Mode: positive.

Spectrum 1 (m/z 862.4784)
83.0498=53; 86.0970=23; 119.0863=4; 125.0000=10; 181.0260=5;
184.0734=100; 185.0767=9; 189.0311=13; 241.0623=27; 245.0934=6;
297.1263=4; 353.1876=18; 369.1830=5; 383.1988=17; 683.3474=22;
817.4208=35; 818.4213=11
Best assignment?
Losses from the precursor: C2H7N to 817.4208. Small ions: 86.0970 C5H12N+, 83.0498 C5H7O+. No formula scored well. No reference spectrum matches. It comes off at 4.0 min.

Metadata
Organism: Homo sapiens
This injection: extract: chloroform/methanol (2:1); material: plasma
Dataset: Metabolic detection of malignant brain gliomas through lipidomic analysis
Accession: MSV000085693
